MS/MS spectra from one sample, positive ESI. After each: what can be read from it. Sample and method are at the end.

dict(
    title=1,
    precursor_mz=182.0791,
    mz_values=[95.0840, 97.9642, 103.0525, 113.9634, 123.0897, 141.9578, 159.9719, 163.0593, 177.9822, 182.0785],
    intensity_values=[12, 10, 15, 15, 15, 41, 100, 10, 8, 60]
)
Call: Likely inorganic or metal-containing ion. Confidence 0.80. Observed at 0.8 min.

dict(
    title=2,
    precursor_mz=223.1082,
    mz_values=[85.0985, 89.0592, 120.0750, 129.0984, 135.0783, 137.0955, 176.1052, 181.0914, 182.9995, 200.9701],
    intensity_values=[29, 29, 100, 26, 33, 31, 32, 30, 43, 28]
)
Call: Small ions: 89.0592 C4H9O2+. Observed at 1.0 min.

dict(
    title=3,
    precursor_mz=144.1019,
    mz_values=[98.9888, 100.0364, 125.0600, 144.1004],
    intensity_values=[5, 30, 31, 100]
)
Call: Ion formula C7H14NO2+; adduct and structure open. Observed at 2.1 min.

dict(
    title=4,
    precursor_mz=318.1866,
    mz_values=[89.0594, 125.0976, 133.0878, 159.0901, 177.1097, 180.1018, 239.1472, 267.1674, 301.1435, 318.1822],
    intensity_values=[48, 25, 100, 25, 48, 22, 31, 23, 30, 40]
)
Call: Small ions: 89.0594 C4H9O2+. Ranked ion formulas (unconfirmed): C14H28N3O3S+ (62% of fragment height). Observed at 2.9 min.

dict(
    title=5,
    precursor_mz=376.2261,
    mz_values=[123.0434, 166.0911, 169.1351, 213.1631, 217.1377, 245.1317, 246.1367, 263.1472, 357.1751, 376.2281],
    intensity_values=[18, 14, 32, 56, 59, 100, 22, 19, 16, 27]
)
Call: Fragment formulas: 263.1472 C16H23OS+, 245.1317 C11H21N2O2S+, 217.1377 C10H21N2OS+, 213.1631 C16H21+. Ion C17H34N3O4S+, likely [M+H]+ of C17H33N3O4S; structure open. Confidence 0.75. Observed at 2.9 min.
Chance of each structure for C17H33N3O4S [M+H]+: Met-Ile-Ile, CCC(C)C(NC(=O)C(NC(=O)C(N)CCSC)C(C)CC)C(=O)O 0.14; Met-Ile-Leu, CCC(C)C(NC(=O)C(N)CCSC)C(=O)NC(CC(C)C)C(=O)O 0.07; Leu-Met-Ile, CCC(C)C(NC(=O)C(CCSC)NC(=O)C(N)CC(C)C)C(=O)O 0.07; Ile-Met-Leu, CCC(C)C(N)C(=O)NC(CCSC)C(=O)NC(CC(C)C)C(=O)O 0.06; Ile-Met-Ile, CCC(C)C(N)C(=O)NC(CCSC)C(=O)NC(C(=O)O)C(C)CC 0.05; none of these 0.61

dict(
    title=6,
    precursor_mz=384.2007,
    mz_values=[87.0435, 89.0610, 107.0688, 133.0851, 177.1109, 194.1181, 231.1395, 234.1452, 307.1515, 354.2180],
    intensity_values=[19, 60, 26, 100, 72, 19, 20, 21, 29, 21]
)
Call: Main product ions: 307.1515 C17H23O5+, 177.1109 C8H17O4+, 133.0851 C6H13O3+. Best ion formula, uncertain: C19H30NO7+. Confidence 0.60. Observed at 3.2 min.

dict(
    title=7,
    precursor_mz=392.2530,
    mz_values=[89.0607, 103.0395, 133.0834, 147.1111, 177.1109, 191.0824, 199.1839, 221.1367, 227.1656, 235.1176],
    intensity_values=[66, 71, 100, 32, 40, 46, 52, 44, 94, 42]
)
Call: Tentatively Phe-Ile-Leu, CCC(C)C(NC(=O)C(N)Cc1ccccc1)C(=O)NC(CC(C)C)C(=O)O or a related isomer (C21H33N3O4, [M+H]+). This scan alone may not settle the call. Confidence 0.51. Observed at 3.2 min.

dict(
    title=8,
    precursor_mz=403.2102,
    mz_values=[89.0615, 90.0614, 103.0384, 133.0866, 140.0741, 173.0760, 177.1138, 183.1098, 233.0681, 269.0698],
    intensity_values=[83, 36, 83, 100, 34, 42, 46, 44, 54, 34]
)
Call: Small ions: 103.0384 C4H7O3+. Observed at 3.2 min.

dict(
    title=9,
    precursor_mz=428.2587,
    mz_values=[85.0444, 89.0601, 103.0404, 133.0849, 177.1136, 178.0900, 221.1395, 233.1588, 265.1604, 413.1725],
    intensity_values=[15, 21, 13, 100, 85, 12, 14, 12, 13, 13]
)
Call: Small ions: 89.0601 C4H9O2+. Observed at 3.3 min.

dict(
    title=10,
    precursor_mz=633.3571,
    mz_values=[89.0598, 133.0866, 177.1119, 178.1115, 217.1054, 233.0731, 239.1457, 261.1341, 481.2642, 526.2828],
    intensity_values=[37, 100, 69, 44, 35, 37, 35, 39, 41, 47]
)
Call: Small ions: 89.0598 C4H9O2+. Observed at 3.3 min.

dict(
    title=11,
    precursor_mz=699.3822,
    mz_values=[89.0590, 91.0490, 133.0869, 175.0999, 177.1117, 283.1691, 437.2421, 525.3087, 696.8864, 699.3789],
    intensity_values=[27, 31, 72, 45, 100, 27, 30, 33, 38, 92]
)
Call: Small ions: 89.0590 C4H9O2+. Observed at 3.5 min.

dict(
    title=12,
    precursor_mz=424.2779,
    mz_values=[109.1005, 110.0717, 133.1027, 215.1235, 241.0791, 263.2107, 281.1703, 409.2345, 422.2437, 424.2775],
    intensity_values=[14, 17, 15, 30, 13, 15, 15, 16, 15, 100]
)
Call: No confident match or formula. Observed at 3.7 min.

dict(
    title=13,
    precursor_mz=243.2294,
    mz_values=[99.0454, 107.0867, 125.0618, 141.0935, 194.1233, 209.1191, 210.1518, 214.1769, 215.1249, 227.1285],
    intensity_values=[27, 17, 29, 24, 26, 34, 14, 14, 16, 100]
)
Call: Best ion formula, uncertain: C15H31O2+. This scan alone may not settle the call. Some main peaks are unassigned, so the spectrum may be mixed. Observed at 3.7 min.

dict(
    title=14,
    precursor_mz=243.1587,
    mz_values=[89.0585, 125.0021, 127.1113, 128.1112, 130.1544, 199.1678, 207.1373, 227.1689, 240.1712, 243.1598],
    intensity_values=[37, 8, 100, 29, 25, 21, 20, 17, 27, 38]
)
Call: Neutral losses: 2 H2O to 207.1373, CO2 to 199.1678. Best ion formula, uncertain: C13H23O4+. This scan alone may not settle the call. Confidence 0.70. Observed at 3.8 min.

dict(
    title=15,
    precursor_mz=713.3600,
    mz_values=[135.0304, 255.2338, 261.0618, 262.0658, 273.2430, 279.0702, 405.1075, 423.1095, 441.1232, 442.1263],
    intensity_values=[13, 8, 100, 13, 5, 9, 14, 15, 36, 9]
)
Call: Main product ions: 441.1232 C16H25O14+, 423.1095 C16H23O13+, 261.0618 C10H13O8+. Best ion formula, uncertain: C32H57O17+. Confidence 0.53. Observed at 4.5 min.

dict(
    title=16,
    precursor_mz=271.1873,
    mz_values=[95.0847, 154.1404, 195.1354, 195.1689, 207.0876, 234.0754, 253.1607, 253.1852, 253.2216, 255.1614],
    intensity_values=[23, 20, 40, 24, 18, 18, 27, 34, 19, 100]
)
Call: Best ion formula, uncertain: C15H27O4+. This scan alone may not settle the call. Some main peaks are unassigned, so the spectrum may be mixed. Observed at 4.5 min.

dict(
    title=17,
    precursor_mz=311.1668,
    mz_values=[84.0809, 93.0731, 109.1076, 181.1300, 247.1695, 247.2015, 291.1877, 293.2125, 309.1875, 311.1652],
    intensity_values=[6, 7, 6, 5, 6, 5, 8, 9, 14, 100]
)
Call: Small ions: 84.0809 C5H10N+. Observed at 4.5 min.

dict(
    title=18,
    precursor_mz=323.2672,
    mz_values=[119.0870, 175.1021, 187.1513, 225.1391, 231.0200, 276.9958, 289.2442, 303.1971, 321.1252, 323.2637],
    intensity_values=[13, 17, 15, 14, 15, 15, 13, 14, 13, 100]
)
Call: Best ion formula, uncertain: C17H36N2NaO2+. Another ion of the same compound would help confirm this. Observed at 4.7 min.

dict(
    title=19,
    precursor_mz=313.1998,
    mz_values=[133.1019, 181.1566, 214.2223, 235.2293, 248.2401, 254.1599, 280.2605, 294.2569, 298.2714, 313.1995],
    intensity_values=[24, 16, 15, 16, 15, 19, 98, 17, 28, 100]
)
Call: Neutral losses: C5H8O4 to 181.1566. Small ions: 133.1019 C10H13+. Observed at 4.9 min.

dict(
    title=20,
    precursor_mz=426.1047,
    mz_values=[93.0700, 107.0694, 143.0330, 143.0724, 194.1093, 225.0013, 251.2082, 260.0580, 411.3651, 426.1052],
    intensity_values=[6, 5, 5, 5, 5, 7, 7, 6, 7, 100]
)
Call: Best ion formula, uncertain: C21H22ClNNaO5+. Another ion of the same compound would help confirm this. Observed at 5.2 min.

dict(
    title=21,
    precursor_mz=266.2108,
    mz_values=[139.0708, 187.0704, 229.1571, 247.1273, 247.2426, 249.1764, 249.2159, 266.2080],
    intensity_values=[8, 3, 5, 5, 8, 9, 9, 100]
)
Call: Best ion formula, uncertain: C14H29NNaO2+. Another ion of the same compound would help confirm this. Observed at 5.3 min.

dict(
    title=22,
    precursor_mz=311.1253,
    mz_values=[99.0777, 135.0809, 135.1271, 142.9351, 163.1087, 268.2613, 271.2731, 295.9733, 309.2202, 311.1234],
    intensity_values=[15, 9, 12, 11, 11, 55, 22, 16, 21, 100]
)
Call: Best ion formula, uncertain: C14H19N2O6+. This spectrum alone may not be enough to confirm it. Observed at 5.3 min.

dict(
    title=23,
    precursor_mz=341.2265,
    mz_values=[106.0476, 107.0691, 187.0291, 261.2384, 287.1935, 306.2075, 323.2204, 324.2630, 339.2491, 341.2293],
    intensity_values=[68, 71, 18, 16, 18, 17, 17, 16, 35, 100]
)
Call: Neutral losses: 3 H2O to 287.1935. Small ions: 107.0691 C4H11O3+. Observed at 5.6 min.

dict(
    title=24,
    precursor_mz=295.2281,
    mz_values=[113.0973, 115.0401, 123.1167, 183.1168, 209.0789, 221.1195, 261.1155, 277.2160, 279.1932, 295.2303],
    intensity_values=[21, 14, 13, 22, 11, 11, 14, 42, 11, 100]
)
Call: Neutral losses: H2O to 277.2160. Small ions: 123.1167 C9H15+. Observed at 5.6 min.

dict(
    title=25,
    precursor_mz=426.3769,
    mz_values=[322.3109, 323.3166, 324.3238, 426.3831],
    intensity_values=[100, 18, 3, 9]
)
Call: Ion C25H49N2O3+, likely [M+H]+ of C25H48N2O3; structure open. The selected precursor is its M+1 isotope peak. Confidence 0.86. Observed at 6.0 min.

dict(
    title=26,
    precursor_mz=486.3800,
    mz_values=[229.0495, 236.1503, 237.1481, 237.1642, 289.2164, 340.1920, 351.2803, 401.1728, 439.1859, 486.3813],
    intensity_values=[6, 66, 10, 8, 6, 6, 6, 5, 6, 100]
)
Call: Best ion formula, uncertain: C27H52NO6+. This scan alone may not settle the call. Confidence 0.82. Observed at 6.0 min.

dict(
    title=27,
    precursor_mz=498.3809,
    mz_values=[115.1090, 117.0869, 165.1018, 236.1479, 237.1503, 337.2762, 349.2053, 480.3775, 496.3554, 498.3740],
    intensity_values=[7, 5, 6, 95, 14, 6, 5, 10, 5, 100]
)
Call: Best ion formula, uncertain: C28H52NO6+. This scan alone may not settle the call. Confidence 0.82. Observed at 6.0 min.

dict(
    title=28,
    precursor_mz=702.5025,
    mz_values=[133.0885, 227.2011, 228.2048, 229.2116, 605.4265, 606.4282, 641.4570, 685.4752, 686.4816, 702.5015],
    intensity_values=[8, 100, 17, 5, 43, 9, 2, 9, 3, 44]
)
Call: Peaks explained: 605.4265 C32H61O10+, 227.2011 C14H27O2+. Tentatively CCCCCCCCCCCC(=O)OCCOCCOCCOCCOCCOCCOCCOCCOCCOCCOCCO or a related isomer (C34H68O13, [M+NH4]+). Confidence 0.66. Observed at 6.3 min.
Chance of each structure for C34H68O13 [M+NH4]+: CCCCCCCCCCCC(=O)OCCOCCOCCOCCOCCOCCOCCOCCOCCOCCOCCO 0.66; none of these 0.34

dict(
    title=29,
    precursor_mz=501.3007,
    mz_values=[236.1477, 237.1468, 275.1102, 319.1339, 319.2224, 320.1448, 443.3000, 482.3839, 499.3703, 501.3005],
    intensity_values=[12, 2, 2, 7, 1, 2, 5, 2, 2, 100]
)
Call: Ion formula C24H46NaO9+; adduct and structure open. This scan alone may not settle the call. Confidence 0.97. Observed at 6.4 min.

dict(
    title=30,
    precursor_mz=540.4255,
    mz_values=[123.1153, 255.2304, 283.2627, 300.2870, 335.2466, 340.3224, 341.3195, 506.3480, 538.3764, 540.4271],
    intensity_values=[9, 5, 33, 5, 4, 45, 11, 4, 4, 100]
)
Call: Fragment formulas: 340.3224 C21H42NO2+, 283.2627 C18H35O2+. Best ion formula, uncertain: C31H58NO6+. Confidence 0.83. Observed at 6.8 min.

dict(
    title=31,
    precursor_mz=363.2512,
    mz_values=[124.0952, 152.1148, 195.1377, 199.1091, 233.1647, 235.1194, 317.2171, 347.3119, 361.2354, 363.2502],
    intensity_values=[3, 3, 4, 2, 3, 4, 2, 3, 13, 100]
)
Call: Best ion formula, uncertain: C22H35O4+. This scan alone may not settle the call. Observed at 6.8 min.

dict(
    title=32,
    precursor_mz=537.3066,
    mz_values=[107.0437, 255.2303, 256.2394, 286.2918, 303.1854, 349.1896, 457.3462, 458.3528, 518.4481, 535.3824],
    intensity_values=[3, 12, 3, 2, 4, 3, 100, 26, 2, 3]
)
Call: Tentatively CCCCCCCCCCCCCCOCCOCCOCCOCCOCCOS(=O)(=O)O or a related isomer (C24H50O9S, [M+Na]+). This scan alone may not settle the call. Confidence 0.66. Observed at 7.0 min.
Chance of each structure for C24H50O9S [M+Na]+: CCCCCCCCCCCCCCOCCOCCOCCOCCOCCOS(=O)(=O)O 0.66; none of these 0.34

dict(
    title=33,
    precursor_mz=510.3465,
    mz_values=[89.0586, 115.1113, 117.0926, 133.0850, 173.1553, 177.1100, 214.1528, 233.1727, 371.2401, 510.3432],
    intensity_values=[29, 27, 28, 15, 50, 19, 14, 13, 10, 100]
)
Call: Small ions: 89.0586 C4H9O2+. Observed at 8.3 min.

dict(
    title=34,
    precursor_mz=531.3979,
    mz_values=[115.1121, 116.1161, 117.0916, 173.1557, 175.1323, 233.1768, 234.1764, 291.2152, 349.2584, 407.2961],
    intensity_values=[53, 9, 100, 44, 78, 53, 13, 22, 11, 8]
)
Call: Small ions: 117.0916 C6H13O2+. Observed at 8.5 min.

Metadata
Organism: Homo sapiens
MS platform: maXis
Preparation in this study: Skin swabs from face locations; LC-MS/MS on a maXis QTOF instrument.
Treatment: Colgate facial cleanser
Material: facial skin swab
Time: day 14, 0 hours after use
Title: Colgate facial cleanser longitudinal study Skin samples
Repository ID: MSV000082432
